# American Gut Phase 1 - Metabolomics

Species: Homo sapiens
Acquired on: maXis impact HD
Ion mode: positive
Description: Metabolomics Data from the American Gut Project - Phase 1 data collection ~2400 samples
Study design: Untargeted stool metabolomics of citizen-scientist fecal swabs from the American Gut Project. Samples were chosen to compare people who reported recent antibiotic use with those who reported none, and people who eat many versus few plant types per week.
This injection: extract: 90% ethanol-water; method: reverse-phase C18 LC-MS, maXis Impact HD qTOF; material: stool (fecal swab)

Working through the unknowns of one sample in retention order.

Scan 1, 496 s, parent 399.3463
265.2519(100) C18H33O+
283.2627(65) C18H35O2+
117.0900(63) C6H13O2+
397.3194(20)
247.2457(18)
363.3245(15) C24H43O2+ (2 H2O lost)
181.1562(13)
191.1774(12)
157.1189(12)
129.0880(11)
199.0746(11)
135.1204(11)
143.1169(10)
381.3374(9)
266.2640(9)
125.1329(8) C9H17+
266.2267(8)
111.1141(7)
Identity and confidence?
Ion C24H47O4+, likely [M+H]+ of C24H46O4; structure open. Class: Fatty Acyls.
Chance of each structure for C24H46O4 [M+H]+: Dilauroyl peroxide, CCCCCCCCCCCC(=O)OOC(=O)CCCCCCCCCCC, p=0.21 | 10-hexanoyloxyoctadecanoic acid, CCCCCCCCC(CCCCCCCCC(=O)O)OC(=O)CCCCC, p=0.04 | 11-hexanoyloxyoctadecanoic acid, CCCCCCCC(CCCCCCCCCC(=O)O)OC(=O)CCCCC, p=0.03 | 12-hexanoyloxyoctadecanoic acid, CCCCCCC(CCCCCCCCCCC(=O)O)OC(=O)CCCCC, p=0.03 | none of these, p=0.69

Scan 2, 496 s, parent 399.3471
265.2516(100) C18H33O+
283.2599(39)
117.0933(21)
247.2400(12)
199.0708(11)
99.1184(10)
125.0960(10) C8H13O+
397.3776(10)
161.1369(10)
157.1179(10)
266.2529(10)
99.0784(9)
121.1103(9)
95.0847(9) C7H11+
167.1457(8)
97.0685(8)
299.1643(8)
83.0860(7) C6H11+
Best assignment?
Ion C24H47O4+, likely [M+H]+ of C24H46O4; structure open. Class: Fatty Acyls.

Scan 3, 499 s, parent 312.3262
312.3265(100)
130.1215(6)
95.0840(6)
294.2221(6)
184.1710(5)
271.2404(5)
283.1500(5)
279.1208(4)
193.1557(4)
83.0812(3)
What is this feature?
Ion formula probably C20H42NO+. A better scan would help confirm this.

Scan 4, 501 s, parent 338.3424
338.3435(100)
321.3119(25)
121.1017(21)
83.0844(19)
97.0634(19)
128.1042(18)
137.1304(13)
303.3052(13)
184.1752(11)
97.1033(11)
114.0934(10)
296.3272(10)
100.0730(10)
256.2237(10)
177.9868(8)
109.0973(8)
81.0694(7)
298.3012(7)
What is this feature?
Precursor loses H2O + NH3 to 303.3052. Small ions: 81.0694 C6H9+.

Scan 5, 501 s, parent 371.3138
129.0538(100) C6H9O3+
147.0646(41) C6H11O4+
111.0442(18) C6H7O2+
101.0579(17)
259.1834(13)
352.3602(10)
160.1227(8)
241.1768(8)
369.3278(7)
177.1199(6)
148.0664(5)
354.3841(5)
92.0595(5)
252.8458(5)
369.2280(5)
355.0626(4)
213.1326(4)
356.0740(4)
What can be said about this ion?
Composition C22H43O4+; not identified further. A better scan would help confirm this.

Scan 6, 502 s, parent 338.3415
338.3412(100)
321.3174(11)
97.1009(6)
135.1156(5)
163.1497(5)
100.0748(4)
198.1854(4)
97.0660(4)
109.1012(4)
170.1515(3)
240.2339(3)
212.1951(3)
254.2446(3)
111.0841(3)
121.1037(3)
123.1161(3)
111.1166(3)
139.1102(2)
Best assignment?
Composition C22H44NO+; not identified further.

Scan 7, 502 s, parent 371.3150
129.0541(100) C6H9O3+
147.0658(40) C6H11O4+
241.1823(20)
111.0443(18) C6H7O2+
101.0594(18) C5H9O2+
259.1852(9)
355.0719(8)
130.0550(8)
369.3250(7)
113.1303(6)
288.9665(4)
260.1826(4)
223.1702(4)
247.2444(4)
285.0161(4)
268.2961(3)
369.2441(3)
170.0821(3)
Best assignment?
Composition C22H43O4+; not identified further. A better scan would help confirm this.

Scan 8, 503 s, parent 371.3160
129.0548(100) C6H9O3+
147.0630(55)
101.0579(17)
102.0622(10)
241.1824(7)
259.1911(6)
355.0779(6)
111.0462(5)
99.0437(5) C5H7O2+
83.0463(5)
329.3169(4)
355.0523(4)
101.1232(4)
100.9658(3)
139.1483(3)
133.0810(3)
196.9774(3)
123.1140(3)
Which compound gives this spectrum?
Composition C22H43O4+; not identified further. A better scan would help confirm this.

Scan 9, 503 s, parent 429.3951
109.1005(100) C8H13+
127.1128(48)
393.3720(23) C26H49O2+ (2 H2O lost)
427.3022(15)
411.3833(9) C26H51O3+ (H2O lost)
110.1038(8)
128.1166(8)
394.3819(6)
267.2657(5)
180.9871(5)
82.0795(5)
90.9746(4)
97.0985(4)
230.0041(4)
150.1375(4)
209.1557(4)
194.9962(4)
219.2093(4)
Identity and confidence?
Composition C26H53O4+; not identified further. A better scan would help confirm this.

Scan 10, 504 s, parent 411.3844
109.1008(100) C8H13+
127.1121(36) C8H15O+
110.1061(12)
393.3864(11)
409.1987(7)
409.3552(6)
267.2593(5)
353.3414(5) C23H45O2+ (C3H6O lost)
97.0994(4)
137.1266(4)
157.0950(4)
174.9926(4)
201.1600(3)
393.0006(3)
393.2131(3)
384.2399(3)
377.8479(2)
Best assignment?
Composition C26H51O3+; not identified further. A better scan would help confirm this.

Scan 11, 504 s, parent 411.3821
109.1017(100) C8H13+
127.1102(22)
393.3700(12)
110.1056(10)
168.0850(7)
99.1192(7)
81.0697(6) C6H9+
291.9270(5)
83.0877(5)
222.1769(5)
267.2648(5)
355.1349(4)
308.0538(4)
353.2294(3)
394.3770(3)
127.1473(3)
224.1242(3)
What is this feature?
Ion C26H51O3+, likely [M+H]+ of C26H50O3; structure open. A better scan would help confirm this.

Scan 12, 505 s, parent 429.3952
109.1005(100) C8H13+
127.1095(25)
393.3672(23)
427.3039(15)
411.3854(11)
394.3766(9)
110.1069(7)
198.9730(7)
85.1026(5)
164.9827(5)
267.2646(5)
162.1340(5)
427.2510(4)
99.1136(4)
133.1059(4)
228.9983(4)
343.1652(4)
124.1205(3)
Identity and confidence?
Ion formula probably C26H53O4+. A better scan would help confirm this.

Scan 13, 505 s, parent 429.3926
109.1002(100) C8H13+
427.3094(25)
127.1091(17)
393.3731(15) C26H49O2+ (2 H2O lost)
394.3712(14)
267.2639(11)
110.1037(10)
81.0715(9)
427.2718(8)
97.0997(6)
147.1173(6) C11H15+
197.0011(6)
254.1949(6)
249.1606(5)
285.2847(5)
412.3972(5)
209.1433(5)
283.0848(5)
What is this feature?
Composition C26H53O4+; not identified further. A better scan would help confirm this.

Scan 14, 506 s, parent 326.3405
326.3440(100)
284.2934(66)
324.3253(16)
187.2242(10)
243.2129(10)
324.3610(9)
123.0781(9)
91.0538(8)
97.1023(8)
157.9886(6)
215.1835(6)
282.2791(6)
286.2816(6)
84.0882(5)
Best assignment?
Formula candidates: C21H44NO+ 0.40. Precursor loses C3H6 to 284.2934. Small ions: 91.0538 C7H7+.

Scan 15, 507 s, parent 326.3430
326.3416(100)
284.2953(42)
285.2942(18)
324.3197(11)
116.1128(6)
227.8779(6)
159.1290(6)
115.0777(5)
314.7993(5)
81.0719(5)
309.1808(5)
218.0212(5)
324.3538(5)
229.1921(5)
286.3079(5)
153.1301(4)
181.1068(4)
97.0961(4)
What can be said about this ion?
Composition C21H44NO+; not identified further. A better scan would help confirm this.
